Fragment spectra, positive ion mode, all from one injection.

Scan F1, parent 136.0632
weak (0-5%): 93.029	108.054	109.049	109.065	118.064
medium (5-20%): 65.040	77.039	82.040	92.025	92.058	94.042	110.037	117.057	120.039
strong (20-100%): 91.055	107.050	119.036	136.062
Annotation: Ion formula C5H6N5+; adduct and structure open. This scan alone may not settle the call. Some main peaks are unassigned, so the spectrum may be mixed. tR 0.3 min.

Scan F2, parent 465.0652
weak (0-5%): 187.028	233.069
medium (5-20%): 153.019 [C7H5O4+]	259.023	275.017	278.034	285.001	304.019	305.019
strong (20-100%): 277.035 [C13H9O7+ (loss of C7H8O6)]	303.016
Annotation: Ion formula probably C20H17O13+. Confidence 0.70. tR 1.2 min.

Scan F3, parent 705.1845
weak (0-5%): 85.030	97.029	146.054	164.064	175.120	185.043	259.084 [C11H15O7+]	281.073	289.092	367.113
medium (5-20%): 127.040 [C6H7O3+]	180.087	198.098	203.054 [C6H12NaO6+]	325.114	360.151	366.109	543.133
strong (20-100%): 145.050 [C6H9O4+]	163.061 [C6H11O5+]	365.107	705.183 [precursor]
Annotation: Ion formula probably C27H38NaO20+. This scan alone may not settle the call. Confidence 0.68. tR 0.2 min.

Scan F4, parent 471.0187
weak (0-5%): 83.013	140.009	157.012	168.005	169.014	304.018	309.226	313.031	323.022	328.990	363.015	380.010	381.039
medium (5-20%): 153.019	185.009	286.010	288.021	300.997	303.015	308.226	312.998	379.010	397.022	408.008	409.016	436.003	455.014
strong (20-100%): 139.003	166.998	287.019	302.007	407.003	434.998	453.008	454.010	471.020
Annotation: Ion formula C21H11O13+; adduct and structure open. This scan alone may not settle the call. tR 3.3 min.

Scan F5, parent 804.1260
weak (0-5%): 154.023	237.039	261.041	265.145	297.059	304.023	305.136	321.035	329.074	447.063	467.088	468.197	617.080 [C27H21O17+ (loss of C7H9NO5)]	639.060	644.023
medium (5-20%): 278.042	303.016	467.189	622.030
strong (20-100%): 153.020 [C7H5O4+]	277.036 [C13H9O7+]
Annotation: [M+NH4]+ of C34H26O22; a weak lead is O=C(OC1OC2COC(=O)c3cc(O)c(O)c(O)c3-c3c(cc(O)c(O)c3O)C(=O)OC(C2O)C1OC(=O)c1cc(O)c(O)c(O)c1)c1cc(O)c(O)c(O)c1 or something close to it. Class: Tannins. Confidence 0.52. tR 1.9 min.

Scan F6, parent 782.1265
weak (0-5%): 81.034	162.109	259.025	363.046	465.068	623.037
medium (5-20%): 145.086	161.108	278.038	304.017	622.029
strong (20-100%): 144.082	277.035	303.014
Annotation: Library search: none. No confident formula. Fragments with one fitting formula: 161.108 C10H13N2+, 144.082 C10H10N+. tR 1.3 min.

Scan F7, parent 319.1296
weak (0-5%): 125.061 [C7H9O2+ (loss of C9H10N2O3)]	185.071	213.068 [C12H9N2O2+ (loss of C4H10O3)]	225.108	228.970	265.097	283.110 [C16H15N2O3+ (loss of 2 H2O)]
medium (5-20%): 121.032	131.002	160.075	187.085	211.087 [C13H11N2O+ (loss of C3H8O4)]	230.104	239.085	240.090 [C11H14NO5+ (loss of C5H5N)]	258.090	259.025	271.115	277.040	302.121	303.019	303.129
strong (20-100%): 229.099 [C13H13N2O2+ (loss of C3H6O3)]	253.095 [C12H15NO5+•]	257.093 [C14H13N2O3+ (loss of C2H6O2)]	301.119 [C16H17N2O4+ (loss of H2O)]
Annotation: Likely formula C16H18N2O5 ([M+H]+, ion C16H19N2O5+). Confidence 0.82. tR 1.1 min.

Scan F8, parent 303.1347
weak (0-5%): 151.078 [C9H11O2+ (loss of C7H8N2O2)]	153.018	157.020	230.099	231.065	243.102	258.118
medium (5-20%): 79.054 [C6H7+]	146.063	160.074	165.090	185.069	186.071	195.092 [C13H11N2+ (loss of C3H8O4)]	209.084	224.091	229.097	240.098	242.102	267.113	286.126	303.133 [precursor]
strong (20-100%): 241.101	285.125 [C16H17N2O3+ (loss of H2O)]
Annotation: Likely formula C16H18N2O4 ([M+H]+, ion C16H19N2O4+). This scan alone may not settle the call. Confidence 0.83. tR 2.9 min.

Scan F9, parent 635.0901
weak (0-5%): 109.030	127.040 [C6H7O3+]	297.063	304.016	381.019	387.040
medium (5-20%): 259.026 [C13H7O6+]	278.039
strong (20-100%): 153.019 [C7H5O4+]	277.035 [C13H9O7+]	303.013
Annotation: Likely formula C27H22O18 ([M+H]+, ion C27H23O18+). Class: Tannins. Confidence 0.98. tR 2.8 min.
Possible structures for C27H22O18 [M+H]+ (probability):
- Corilagin, O=C(OC1OC2COC(=O)c3cc(O)c(O)c(O)c3-c3c(cc(O)c(O)c3O)C(=O)OC(C2O)C1O)c1cc(O)c(O)c(O)c1 (30%)
- Strictinin, O=C(OC1OC2COC(=O)c3cc(O)c(O)c(O)c3-c3c(cc(O)c(O)c3O)C(=O)OC2C(O)C1O)c1cc(O)c(O)c(O)c1 (9%)
- O=C(OC(C(=O)CO)C1OC(=O)c2cc(O)c(O)c(O)c2-c2c(cc(O)c(O)c2O)C(=O)OCC1O)c1cc(O)c(O)c(O)c1 (3%)
- other (58%)

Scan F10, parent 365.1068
weak (0-5%): 102.095	116.074	150.063	168.069	177.107	204.085	205.118
medium (5-20%): 85.029 [C4H5O2+]	86.095	91.056	108.053	113.034	119.052	121.064 [C6H10NaO+]	132.103	137.079	147.045 [C9H7O2+]	156.982	161.079	200.089	231.022	249.032	277.033	281.108	283.133	303.014
strong (20-100%): 107.050 [C7H7O+]	123.045 [C7H7O2+]	136.077	149.060 [C9H9O2+]	160.076	165.056 [C9H9O3+]	182.084	185.043 [C6H10NaO5+ (loss of C6H12O6)]	203.055 [C6H12NaO6+ (loss of C6H10O5)]	365.105 [precursor]
Annotation: Ion formula C12H22NaO11+; adduct and structure open. This scan alone may not settle the call. Confidence 0.98. tR 0.3 min.

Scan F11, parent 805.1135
weak (0-5%): 127.040	154.022	237.041	279.046	297.062 [C13H13O8+]	304.018	321.026	467.082	617.077
medium (5-20%): 278.039	303.015
strong (20-100%): 153.019 [C7H5O4+]	277.036 [C13H9O7+]
Annotation: Likely formula C34H28O23 ([M+H]+, ion C34H29O23+). Class: Tannins. Confidence 0.78. tR 3.2 min.

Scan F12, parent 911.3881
weak (0-5%): 288.086	427.030	469.201	622.026
medium (5-20%): 265.141	305.135 [C24H17+]
strong (20-100%): 467.189	468.191
Annotation: Ion formula probably C42H64NaO20+. Confidence 0.89. tR 1.8 min.

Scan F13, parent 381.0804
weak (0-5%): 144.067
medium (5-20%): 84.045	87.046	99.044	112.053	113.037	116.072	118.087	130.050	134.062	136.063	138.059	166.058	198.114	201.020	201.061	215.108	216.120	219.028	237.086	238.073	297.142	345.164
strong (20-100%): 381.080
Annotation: Ion formula probably C15H18NaO10+. This scan alone may not settle the call. tR 0.2 min.

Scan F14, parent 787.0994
weak (0-5%): 468.197
medium (5-20%): 127.038	278.039	279.040	303.012	304.014	363.049	467.186	617.071	644.006
strong (20-100%): 153.020 [C7H5O4+]	277.036 [C13H9O7+]
Annotation: Likely formula C34H26O22 ([M+H]+, ion C34H27O22+). Class: Tannins. Confidence 0.94. tR 1.8 min.
Possible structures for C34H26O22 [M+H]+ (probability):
- Tellimagrandin I, O=C(OC1C(O)OC2COC(=O)c3cc(O)c(O)c(O)c3-c3c(cc(O)c(O)c3O)C(=O)OC2C1OC(=O)c1cc(O)c(O)c(O)c1)c1cc(O)c(O)c(O)c1 (11%)
- O=C(OCC1OC(OC(=O)c2cc(O)c(O)c(O)c2)C(O)C2OC(=O)c3cc(O)c(O)c(O)c3-c3c(cc(O)c(O)c3O)C(=O)OC12)c1cc(O)c(O)c(O)c1 (4%)
- other (85%)

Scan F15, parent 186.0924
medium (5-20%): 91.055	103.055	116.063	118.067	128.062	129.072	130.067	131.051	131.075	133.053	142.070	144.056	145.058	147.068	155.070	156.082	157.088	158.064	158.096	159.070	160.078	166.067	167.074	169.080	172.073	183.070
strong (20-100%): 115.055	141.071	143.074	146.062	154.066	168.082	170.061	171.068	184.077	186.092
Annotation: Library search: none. No confident formula. Precursor loses H2O to 168.082, CH2O to 156.082, CH4O to 154.066, CH3NO to 141.071. Fragments with one fitting formula: 157.088 C8H13O3+, 156.082 C11H10N+, 144.056 C8H6N3+, 141.071 C11H9+, 130.067 C9H8N+, 129.072 C10H9+, 118.067 C8H8N+, 115.055 C9H7+, 103.055 C8H7+, 91.055 C7H7+. tR 0.5 min.

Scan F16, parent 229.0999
weak (0-5%): 95.085	105.071	124.085	131.051	150.970	156.961	183.059	193.079
medium (5-20%): 123.082	183.092	212.089
strong (20-100%): 211.087 [C13H11N2O+ (loss of H2O)]
Annotation: Tentatively 1-(9H-pyrido[3,4-b]indol-1-yl)ethane-1,2-diol, OCC(O)c1nccc2c1[nH]c1ccccc12 (C13H12N2O2, [M+H]+). Class: Harmala alkaloids. Confidence 0.60. tR 2.6 min.
Possible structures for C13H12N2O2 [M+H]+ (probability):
- 1-(9H-pyrido[3,4-b]indol-1-yl)ethane-1,2-diol, OCC(O)c1nccc2c1[nH]c1ccccc12 (60%)
- [1-(hydroxymethyl)-9H-pyrido[3,4-b]indol-3-yl]methanol, OCc1cc2c([nH]c3ccccc32)c(CO)n1 (3%)
- other (37%)

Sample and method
Source given for the study: food metagenome
Instrument: maXis
Extract: ethanol
Material: food and beverage
Method: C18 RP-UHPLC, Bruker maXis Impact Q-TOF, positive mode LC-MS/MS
Dataset: Global Foodomics dataset 3500
Tags: food
